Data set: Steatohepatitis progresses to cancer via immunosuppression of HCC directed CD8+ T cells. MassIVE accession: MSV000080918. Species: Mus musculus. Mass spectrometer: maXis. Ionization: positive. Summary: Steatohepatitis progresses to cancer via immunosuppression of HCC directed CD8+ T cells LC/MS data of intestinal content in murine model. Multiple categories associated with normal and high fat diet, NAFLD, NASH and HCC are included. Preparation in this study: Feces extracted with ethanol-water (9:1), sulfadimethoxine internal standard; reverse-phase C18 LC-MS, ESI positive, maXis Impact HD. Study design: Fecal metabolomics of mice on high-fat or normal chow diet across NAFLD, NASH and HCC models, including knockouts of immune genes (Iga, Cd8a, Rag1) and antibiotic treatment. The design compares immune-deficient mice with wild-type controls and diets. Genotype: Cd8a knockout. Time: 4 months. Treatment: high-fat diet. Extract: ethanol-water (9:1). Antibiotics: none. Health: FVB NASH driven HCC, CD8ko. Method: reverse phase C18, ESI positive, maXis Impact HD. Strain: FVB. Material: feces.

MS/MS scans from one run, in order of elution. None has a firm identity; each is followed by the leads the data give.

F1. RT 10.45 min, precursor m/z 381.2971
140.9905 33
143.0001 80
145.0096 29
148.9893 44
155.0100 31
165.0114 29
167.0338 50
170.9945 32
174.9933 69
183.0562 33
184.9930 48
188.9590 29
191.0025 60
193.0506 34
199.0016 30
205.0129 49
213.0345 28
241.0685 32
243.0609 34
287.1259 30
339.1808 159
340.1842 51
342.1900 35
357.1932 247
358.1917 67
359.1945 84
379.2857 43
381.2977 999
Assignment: Ion formula probably C21H42NaO4+. A better scan would help confirm this.

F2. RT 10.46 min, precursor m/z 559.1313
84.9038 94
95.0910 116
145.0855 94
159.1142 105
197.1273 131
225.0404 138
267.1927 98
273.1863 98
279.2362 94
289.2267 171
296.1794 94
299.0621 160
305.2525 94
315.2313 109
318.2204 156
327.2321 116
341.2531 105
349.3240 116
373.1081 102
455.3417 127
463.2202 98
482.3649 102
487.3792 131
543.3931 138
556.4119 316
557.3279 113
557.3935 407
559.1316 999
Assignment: By mass alone: 145.0855 C7H13O3+. Formula: undetermined. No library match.

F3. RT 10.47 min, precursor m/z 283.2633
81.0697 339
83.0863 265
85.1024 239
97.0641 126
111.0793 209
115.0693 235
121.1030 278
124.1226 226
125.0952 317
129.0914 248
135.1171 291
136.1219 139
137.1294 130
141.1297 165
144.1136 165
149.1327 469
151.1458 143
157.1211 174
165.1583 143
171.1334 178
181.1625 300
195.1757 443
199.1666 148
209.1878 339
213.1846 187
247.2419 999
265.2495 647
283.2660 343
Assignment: Composition C18H35O2+; not identified further.

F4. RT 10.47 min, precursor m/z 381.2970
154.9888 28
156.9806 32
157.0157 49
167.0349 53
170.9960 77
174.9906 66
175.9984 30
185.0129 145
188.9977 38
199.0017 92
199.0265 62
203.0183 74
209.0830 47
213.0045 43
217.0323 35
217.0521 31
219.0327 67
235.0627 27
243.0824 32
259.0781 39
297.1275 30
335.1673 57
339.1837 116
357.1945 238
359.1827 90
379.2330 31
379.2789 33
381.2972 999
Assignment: Ion formula probably C21H42NaO4+. A better scan would help confirm this.

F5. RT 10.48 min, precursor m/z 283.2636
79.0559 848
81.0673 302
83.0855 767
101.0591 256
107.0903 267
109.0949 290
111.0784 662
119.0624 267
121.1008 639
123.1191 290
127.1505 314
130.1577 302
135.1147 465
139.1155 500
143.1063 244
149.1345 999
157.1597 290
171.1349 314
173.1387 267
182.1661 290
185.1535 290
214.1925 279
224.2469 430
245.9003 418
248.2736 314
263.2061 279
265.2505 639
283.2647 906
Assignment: Ion formula probably C18H35O2+. Some main peaks are unassigned, so the spectrum may be mixed.

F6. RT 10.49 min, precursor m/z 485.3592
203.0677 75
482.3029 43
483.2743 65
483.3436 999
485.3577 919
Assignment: Ion formula probably C29H50NaO4+. Another ion of the same compound would help confirm this.

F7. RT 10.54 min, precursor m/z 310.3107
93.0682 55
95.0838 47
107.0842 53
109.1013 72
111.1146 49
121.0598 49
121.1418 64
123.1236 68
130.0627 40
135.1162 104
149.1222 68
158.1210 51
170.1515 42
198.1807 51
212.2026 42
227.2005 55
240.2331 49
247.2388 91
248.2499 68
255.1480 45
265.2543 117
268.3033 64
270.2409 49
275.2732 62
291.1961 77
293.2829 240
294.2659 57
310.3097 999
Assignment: Ion formula probably C20H40NO+.

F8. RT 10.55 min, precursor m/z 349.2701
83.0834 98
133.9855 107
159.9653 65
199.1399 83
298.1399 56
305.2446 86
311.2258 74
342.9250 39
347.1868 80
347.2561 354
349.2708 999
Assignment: Ion formula probably C20H38NaO3+. Another ion of the same compound would help confirm this.

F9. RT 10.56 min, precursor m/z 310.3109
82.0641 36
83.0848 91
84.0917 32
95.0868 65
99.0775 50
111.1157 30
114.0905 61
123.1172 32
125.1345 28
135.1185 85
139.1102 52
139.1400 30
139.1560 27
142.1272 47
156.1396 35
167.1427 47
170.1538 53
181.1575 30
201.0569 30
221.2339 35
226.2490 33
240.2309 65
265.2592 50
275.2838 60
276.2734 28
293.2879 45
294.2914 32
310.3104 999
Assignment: Ion formula probably C20H40NO+.

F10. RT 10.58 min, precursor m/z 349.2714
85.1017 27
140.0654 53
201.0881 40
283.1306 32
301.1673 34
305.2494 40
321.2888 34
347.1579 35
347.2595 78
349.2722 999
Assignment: Composition C20H38NaO3+; not identified further. Another ion of the same compound would help confirm this.

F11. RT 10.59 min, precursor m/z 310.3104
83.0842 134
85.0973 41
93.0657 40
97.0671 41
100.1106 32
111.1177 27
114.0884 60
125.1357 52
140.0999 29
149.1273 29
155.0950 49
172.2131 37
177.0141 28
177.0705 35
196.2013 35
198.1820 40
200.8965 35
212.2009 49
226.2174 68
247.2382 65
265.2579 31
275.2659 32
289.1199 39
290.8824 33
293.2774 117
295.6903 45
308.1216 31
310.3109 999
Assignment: Ion formula probably C20H40NO+.

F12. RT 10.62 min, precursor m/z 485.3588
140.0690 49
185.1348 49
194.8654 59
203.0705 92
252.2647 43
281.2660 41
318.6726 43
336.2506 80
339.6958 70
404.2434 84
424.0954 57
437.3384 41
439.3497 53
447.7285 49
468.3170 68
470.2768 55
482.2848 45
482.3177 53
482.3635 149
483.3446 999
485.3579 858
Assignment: Ion formula probably C29H50NaO4+. Another ion of the same compound would help confirm this.

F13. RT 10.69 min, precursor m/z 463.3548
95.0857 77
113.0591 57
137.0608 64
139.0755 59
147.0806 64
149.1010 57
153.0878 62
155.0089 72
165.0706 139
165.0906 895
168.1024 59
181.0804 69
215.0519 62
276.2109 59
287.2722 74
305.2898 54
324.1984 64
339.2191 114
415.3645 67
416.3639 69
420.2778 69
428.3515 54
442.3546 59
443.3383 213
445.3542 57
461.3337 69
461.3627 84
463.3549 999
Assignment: Ion formula probably C30H48NaO2+.
Peaks:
- m/z 95.0857 C7H11+
- m/z 113.0591 C6H9O2+
- m/z 139.0755 C8H11O2+
- m/z 147.0806 C10H11O+
- m/z 153.0878 C7H14NaO2+
- m/z 165.0706 C13H9+
- m/z 165.0906 C10H13O2+
- m/z 287.2722 C21H35+
- m/z 463.3549 C30H48NaO2+ precursor

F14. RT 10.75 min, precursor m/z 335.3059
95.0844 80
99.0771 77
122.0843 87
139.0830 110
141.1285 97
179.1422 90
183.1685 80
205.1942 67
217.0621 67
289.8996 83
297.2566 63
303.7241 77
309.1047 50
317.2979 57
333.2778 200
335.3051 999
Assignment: Ion formula probably C21H39N2O+. A better scan would help confirm this.

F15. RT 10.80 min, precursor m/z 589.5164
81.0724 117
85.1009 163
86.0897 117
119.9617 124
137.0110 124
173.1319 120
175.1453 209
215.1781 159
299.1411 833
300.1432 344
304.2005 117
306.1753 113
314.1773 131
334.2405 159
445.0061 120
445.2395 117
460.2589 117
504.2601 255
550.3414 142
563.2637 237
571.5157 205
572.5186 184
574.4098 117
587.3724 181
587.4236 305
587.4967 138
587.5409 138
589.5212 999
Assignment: By mass alone: 173.1319 C13H17+, 85.1009 C6H13+. Formula: undetermined. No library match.

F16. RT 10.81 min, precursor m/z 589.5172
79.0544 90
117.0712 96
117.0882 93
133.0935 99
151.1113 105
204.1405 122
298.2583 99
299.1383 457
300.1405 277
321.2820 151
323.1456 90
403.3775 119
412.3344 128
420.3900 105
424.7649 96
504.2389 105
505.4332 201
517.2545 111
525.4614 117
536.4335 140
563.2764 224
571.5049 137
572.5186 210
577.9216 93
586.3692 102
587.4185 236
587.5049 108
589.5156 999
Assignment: By mass alone: 79.0544 C6H7+. Formula: undetermined. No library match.

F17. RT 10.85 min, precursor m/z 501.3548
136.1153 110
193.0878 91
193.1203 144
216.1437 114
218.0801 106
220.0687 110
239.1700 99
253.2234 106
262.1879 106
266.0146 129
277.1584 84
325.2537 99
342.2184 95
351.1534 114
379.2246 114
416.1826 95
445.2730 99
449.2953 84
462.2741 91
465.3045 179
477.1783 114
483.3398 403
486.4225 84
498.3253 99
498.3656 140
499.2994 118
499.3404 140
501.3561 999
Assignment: Ion formula probably C31H49O5+. A better scan would help confirm this.

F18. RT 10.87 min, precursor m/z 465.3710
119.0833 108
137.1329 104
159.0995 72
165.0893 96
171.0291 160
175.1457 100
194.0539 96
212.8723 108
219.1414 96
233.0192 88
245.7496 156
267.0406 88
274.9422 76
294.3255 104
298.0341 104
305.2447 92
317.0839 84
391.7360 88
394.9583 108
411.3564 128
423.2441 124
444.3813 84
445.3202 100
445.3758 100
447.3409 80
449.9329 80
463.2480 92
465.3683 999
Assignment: Ion formula probably C30H50NaO2+. Another ion of the same compound would help confirm this.

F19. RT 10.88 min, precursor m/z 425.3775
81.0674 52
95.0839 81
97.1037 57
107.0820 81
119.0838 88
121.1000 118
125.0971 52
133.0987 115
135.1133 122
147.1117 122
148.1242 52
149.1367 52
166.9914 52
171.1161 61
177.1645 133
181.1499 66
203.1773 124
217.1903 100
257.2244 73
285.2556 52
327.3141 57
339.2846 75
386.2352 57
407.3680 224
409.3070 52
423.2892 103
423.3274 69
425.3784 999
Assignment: Composition C30H49O+; not identified further.
